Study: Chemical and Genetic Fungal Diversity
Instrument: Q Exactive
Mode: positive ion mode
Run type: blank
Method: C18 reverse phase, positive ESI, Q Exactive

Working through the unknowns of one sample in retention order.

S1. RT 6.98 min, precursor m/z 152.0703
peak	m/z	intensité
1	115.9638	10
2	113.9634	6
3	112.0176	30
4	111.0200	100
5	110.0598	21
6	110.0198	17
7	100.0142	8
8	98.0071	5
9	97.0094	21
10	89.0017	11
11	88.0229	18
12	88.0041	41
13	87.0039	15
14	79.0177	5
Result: Tentative composition C8H10NO2+. Some main peaks are unassigned, so the spectrum may be mixed.

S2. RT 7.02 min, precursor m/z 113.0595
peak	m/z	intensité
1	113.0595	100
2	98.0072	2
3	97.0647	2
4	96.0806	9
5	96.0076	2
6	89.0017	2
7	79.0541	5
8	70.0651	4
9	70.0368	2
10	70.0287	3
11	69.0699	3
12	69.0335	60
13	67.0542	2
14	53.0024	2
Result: Tentatively (Hydroxyethyl)methacrylate, C=C(C)C(=O)OCCO (C6H10O3, [M+H-H2O]+). Confidence 0.67.
Structure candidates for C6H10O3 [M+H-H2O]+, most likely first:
- (Hydroxyethyl)methacrylate, C=C(C)C(=O)OCCO: 0.67
- not listed: 0.33
Peak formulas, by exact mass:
- 69.0335 C4H5O+ (loss of C2H4O)
- 69.0699 C5H9+ (loss of CO2)
- 113.0595 C6H9O2+ precursor

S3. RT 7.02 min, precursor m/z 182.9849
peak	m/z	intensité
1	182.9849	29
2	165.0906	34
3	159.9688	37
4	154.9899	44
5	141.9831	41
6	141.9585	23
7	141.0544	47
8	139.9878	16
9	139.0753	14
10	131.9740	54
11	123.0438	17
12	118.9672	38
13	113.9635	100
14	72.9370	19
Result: Probably not a sample metabolite as such: iron adduct ion, FeC5H7N2O2+. Confidence 0.65.

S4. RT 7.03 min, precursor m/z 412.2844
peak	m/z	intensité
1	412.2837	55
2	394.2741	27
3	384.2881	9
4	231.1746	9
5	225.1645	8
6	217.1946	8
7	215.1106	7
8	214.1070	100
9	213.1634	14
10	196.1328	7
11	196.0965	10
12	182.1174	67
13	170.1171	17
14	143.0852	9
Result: The ion is C26H38NO3+. Likely class: Prenol lipids. Confidence 0.99.
Peak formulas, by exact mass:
- 143.0852 C11H11+
- 170.1171 C9H16NO2+
- 182.1174 C10H16NO2+
- 196.0965 C10H14NO3+
- 196.1328 C11H18NO2+
- 213.1634 C16H21+ (loss of C10H17NO3)
- 217.1946 C16H25+ (loss of C10H13NO3)
- 231.1746 C16H23O+ (loss of C10H15NO2)
- 384.2881 C25H38NO2+ (loss of CO)
- 394.2741 C26H36NO2+ (loss of H2O)
- 412.2837 C26H38NO3+ precursor

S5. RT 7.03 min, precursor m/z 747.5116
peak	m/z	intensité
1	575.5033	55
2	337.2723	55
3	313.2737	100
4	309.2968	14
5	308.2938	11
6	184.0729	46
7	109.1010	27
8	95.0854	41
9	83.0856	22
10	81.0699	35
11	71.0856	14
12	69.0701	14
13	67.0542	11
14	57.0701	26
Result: Small ions: 109.1010 C8H13+, 95.0854 C7H11+, 83.0856 C6H11+, 81.0699 C6H9+, 71.0856 C5H11+, 69.0701 C5H9+, 67.0542 C5H7+, 57.0701 C4H9+.

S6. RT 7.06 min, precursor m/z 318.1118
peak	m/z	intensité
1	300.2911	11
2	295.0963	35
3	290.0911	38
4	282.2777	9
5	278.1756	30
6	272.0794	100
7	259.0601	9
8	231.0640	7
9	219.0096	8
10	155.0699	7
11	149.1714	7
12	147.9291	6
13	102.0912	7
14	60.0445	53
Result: Small ions: 155.0699 C8H11O3+, 102.0912 C5H12NO+, 60.0445 C2H6NO+.

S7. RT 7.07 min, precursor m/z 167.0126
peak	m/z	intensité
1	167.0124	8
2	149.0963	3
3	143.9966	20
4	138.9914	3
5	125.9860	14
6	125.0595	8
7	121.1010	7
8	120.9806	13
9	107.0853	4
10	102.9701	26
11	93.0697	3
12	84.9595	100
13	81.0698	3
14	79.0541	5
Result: Reads as inorganic or metal-containing ion. Confidence 0.80.

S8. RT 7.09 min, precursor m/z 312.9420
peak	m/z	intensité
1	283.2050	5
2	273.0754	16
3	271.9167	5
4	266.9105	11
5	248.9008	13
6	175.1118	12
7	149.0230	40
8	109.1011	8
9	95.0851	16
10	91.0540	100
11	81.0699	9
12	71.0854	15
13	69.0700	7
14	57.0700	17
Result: Small ions: 109.1011 C8H13+, 95.0851 C7H11+, 91.0540 C7H7+, 81.0699 C6H9+, 71.0854 C5H11+, 69.0700 C5H9+, 57.0700 C4H9+.
